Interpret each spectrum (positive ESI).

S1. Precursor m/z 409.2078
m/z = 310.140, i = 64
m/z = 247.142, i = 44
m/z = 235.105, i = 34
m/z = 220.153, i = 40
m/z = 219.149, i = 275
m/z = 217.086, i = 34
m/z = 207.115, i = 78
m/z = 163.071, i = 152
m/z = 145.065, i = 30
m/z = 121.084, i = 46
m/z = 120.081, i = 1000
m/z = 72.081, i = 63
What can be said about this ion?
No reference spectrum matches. No formula scored well. By mass alone: 120.081 C8H10N+, 72.081 C4H10N+. Possible markers: 120.081 (phenylalanine immonium). Observed at 1.1 min.

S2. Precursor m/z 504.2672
m/z = 290.133, i = 56
m/z = 287.180, i = 42
m/z = 286.178, i = 122
m/z = 272.122, i = 41
m/z = 219.097, i = 84
m/z = 216.150, i = 53, id = C13H18N3+
m/z = 215.139, i = 424, id = C10H19N2O3+
m/z = 202.090, i = 39
m/z = 201.087, i = 452, id = C8H13N2O4+
m/z = 188.149, i = 81
m/z = 187.145, i = 1000, id = C9H19N2O2+
m/z = 173.092, i = 230, id = C7H13N2O3+
m/z = 142.121, i = 47
m/z = 86.099, i = 63
Annotation?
Ion formula probably C21H38N5O9+. This ion alone may not settle the call. Observed at 1.2 min.

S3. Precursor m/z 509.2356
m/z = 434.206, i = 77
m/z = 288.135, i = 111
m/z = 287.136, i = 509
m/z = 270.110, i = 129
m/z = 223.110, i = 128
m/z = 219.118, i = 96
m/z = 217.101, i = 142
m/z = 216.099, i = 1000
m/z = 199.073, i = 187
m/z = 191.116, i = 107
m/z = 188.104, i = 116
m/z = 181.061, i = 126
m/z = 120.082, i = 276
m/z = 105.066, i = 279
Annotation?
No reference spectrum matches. No formula scored well. By mass alone: 120.082 C8H10N+, 105.066 C3H9N2O2+. Possible markers: 120.082 (phenylalanine immonium). Observed at 1.3 min.

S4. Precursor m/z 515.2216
m/z = 515.223, i = 1000, id = C22H32N6NaO7+ precursor
m/z = 458.202, i = 220, id = C20H29N5NaO6+ loss of C2H3NO
m/z = 412.193, i = 199, id = C16H29N4NaO7+•
m/z = 311.130, i = 166
m/z = 265.127, i = 66, id = C7H17N6O5+
m/z = 231.118, i = 53
m/z = 230.113, i = 289
m/z = 205.057, i = 47
m/z = 197.131, i = 92
m/z = 169.098, i = 45, id = C8H13N2O2+
m/z = 120.083, i = 51
What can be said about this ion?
C22H32N6NaO7+; most likely C22H32N6O7 as [M+Na]+. No structure assigned. Likely class: Polypeptides. This ion alone may not settle the call. Observed at 1.5 min.

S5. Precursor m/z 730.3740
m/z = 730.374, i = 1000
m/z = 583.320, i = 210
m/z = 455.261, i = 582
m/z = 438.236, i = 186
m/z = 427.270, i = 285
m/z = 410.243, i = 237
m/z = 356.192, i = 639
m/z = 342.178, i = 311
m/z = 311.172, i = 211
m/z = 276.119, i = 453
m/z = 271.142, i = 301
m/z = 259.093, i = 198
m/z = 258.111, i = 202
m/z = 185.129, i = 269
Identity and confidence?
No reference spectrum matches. Ranked ion formulas (unconfirmed): C32H57N3NaO14+ (score 0.49, explains 100%). Observed at 1.6 min.

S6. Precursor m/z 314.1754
m/z = 314.176, i = 1000, id = C19H24NO3+ precursor
m/z = 271.131, i = 80
m/z = 270.122, i = 56
m/z = 269.118, i = 348, id = C17H17O3+ loss of C2H7N
m/z = 239.106, i = 63
m/z = 237.093, i = 181
m/z = 209.096, i = 78, id = C15H13O+
m/z = 192.102, i = 74, id = C11H14NO2+
m/z = 175.076, i = 145, id = C11H11O2+
m/z = 145.063, i = 68
m/z = 143.050, i = 78, id = C10H7O+
m/z = 137.060, i = 80, id = C8H9O2+
m/z = 121.065, i = 72, id = C8H9O+
m/z = 107.050, i = 331, id = C7H7O+
Best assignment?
[M]+ of C19H24NO3; a weak lead is Lotusine, COc1cc2c(cc1O)CC[N+](C)(C)C2Cc1ccc(O)cc1 or something close to it. Likely class: Isoquinolines and derivatives. Observed at 1.7 min.

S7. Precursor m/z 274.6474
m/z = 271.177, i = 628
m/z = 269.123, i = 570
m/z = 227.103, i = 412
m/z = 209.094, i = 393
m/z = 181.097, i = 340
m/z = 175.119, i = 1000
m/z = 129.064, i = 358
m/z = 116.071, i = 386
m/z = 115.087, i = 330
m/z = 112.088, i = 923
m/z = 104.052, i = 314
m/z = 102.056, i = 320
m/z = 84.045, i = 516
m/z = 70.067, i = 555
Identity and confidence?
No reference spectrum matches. No formula scored well. Observed at 1.8 min.

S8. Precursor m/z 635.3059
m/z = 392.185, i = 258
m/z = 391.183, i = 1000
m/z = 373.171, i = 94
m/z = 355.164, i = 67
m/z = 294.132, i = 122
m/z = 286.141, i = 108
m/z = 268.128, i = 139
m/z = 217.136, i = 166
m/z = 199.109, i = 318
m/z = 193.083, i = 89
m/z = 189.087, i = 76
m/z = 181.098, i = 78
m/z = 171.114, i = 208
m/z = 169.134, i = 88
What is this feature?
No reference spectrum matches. No formula scored well. By mass alone: 171.114 C8H15N2O2+, 169.134 C9H17N2O+. Observed at 1.8 min.

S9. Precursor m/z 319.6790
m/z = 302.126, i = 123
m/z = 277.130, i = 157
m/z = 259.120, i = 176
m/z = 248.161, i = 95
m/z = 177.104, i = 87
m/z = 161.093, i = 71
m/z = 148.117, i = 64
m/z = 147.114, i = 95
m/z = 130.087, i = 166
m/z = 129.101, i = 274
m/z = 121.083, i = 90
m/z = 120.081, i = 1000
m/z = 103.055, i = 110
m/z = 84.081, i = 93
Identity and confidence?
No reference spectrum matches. No formula scored well. By mass alone: 103.055 C8H7+, 84.081 C5H10N+. Observed at 2.0 min.

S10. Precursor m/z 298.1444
m/z = 298.144, i = 1000, id = C18H20NO3+ precursor
m/z = 284.124, i = 116
m/z = 283.121, i = 541, id = C17H17NO3+•
m/z = 282.115, i = 60, id = C17H16NO3+ loss of CH4
m/z = 268.097, i = 22, id = C16H14NO3+ loss of C2H6
m/z = 255.124, i = 55
m/z = 254.118, i = 71, id = C16H16NO2+ loss of C2H4O
m/z = 240.102, i = 24, id = C15H14NO2+ loss of C3H6O
m/z = 190.087, i = 35, id = C11H12NO2+
m/z = 177.078, i = 30
m/z = 176.070, i = 22
m/z = 160.076, i = 17
m/z = 148.077, i = 14
m/z = 107.051, i = 21
Annotation?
C18H20NO3+; most likely C18H19NO3 as [M+H]+. No structure assigned. Observed at 2.4 min.
Structure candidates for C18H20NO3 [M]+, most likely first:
- 18% COc1cc2c(cc1O)C(Cc1ccc(O)cc1)=[N+](C)CC2
- 8% COc1cc2c(cc1O)CC[N+](C)=C2Cc1ccc(O)cc1
- 74% something else

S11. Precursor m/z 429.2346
m/z = 314.174, i = 53
m/z = 243.137, i = 63
m/z = 227.103, i = 646, id = C10H15N2O4+
m/z = 186.131, i = 79
m/z = 185.128, i = 344, id = C9H17N2O2+
m/z = 181.099, i = 59
m/z = 158.140, i = 61
m/z = 157.135, i = 1000, id = C8H17N2O+
m/z = 116.072, i = 321, id = C5H10NO2+
m/z = 86.098, i = 209
Annotation?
Ion formula probably C19H33N4O7+. Observed at 2.5 min.

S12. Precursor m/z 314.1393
m/z = 314.138, i = 1000, id = C18H20NO4+ precursor
m/z = 300.117, i = 81
m/z = 299.115, i = 903
m/z = 298.108, i = 959, id = C17H16NO4+ loss of CH4
m/z = 297.140, i = 35
m/z = 284.091, i = 73
m/z = 270.072, i = 50
m/z = 175.075, i = 61
m/z = 152.073, i = 96
m/z = 151.076, i = 165, id = C9H11O2+
m/z = 149.059, i = 73, id = C9H9O2+
m/z = 129.104, i = 49
m/z = 121.067, i = 46
m/z = 102.092, i = 79, id = C5H12NO+
Identity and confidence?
C18H20NO4+; most likely C18H19NO4 as [M+H]+. No structure assigned. Observed at 2.6 min.

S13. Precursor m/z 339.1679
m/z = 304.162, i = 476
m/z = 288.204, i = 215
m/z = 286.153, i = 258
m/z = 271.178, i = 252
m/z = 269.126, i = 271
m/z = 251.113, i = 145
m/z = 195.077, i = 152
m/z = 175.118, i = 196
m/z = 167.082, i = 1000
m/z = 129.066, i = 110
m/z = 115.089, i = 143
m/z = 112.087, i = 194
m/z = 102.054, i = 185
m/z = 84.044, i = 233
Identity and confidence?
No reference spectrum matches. No formula scored well. By mass alone: 167.082 C8H11N2O2+, 129.066 C5H9N2O2+, 112.087 C5H10N3+, 84.044 C4H6NO+. Possible markers: 84.044 (glutamate or glutamine fragment). Observed at 2.8 min.

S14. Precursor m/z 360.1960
m/z = 247.110, i = 149
m/z = 245.132, i = 20
m/z = 218.142, i = 56
m/z = 217.137, i = 548, id = C10H21N2OS+
m/z = 199.108, i = 50, id = C9H15N2O3+
m/z = 172.115, i = 201
m/z = 170.136, i = 76
m/z = 169.134, i = 1000, id = C9H17N2O+
m/z = 124.113, i = 214, id = C8H14N+
m/z = 117.074, i = 21
m/z = 116.071, i = 622, id = C5H10NO2+
m/z = 104.053, i = 233, id = C4H10NS+
m/z = 86.097, i = 285, id = C5H12N+
m/z = 70.065, i = 36
Annotation?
C16H30N3O4S+; most likely C16H29N3O4S as [M+H]+. No structure assigned. Likely class: Carboxylic acids and derivatives. Observed at 2.9 min.
Structure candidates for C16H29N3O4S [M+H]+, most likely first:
- 13% Leu-Met-Pro, CSCCC(NC(=O)C(N)CC(C)C)C(=O)N1CCCC1C(=O)O
- 87% something else

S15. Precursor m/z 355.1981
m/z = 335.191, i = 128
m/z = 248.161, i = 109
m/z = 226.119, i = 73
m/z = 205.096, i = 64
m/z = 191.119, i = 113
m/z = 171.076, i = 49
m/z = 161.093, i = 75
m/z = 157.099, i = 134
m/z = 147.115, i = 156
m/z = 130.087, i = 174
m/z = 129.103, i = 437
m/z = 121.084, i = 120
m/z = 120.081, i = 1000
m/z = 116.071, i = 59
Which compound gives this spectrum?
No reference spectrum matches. Ranked ion formulas (unconfirmed): C16H27N4O5+ (score 0.09, explains 71%). Neutral losses: HF to 335.191. By mass alone: 130.087 C6H12NO2+, 129.103 C6H13N2O+, 120.081 C8H10N+, 116.071 C5H10NO2+. Possible markers: 120.081 (phenylalanine immonium). Observed at 2.9 min.

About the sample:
Source given for the study: food metagenome
Instrument: maXis
Method: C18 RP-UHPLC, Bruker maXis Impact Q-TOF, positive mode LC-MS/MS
Extract: ethanol
Material: food and beverage
Title: Global Foodomics dataset 3500
MassIVE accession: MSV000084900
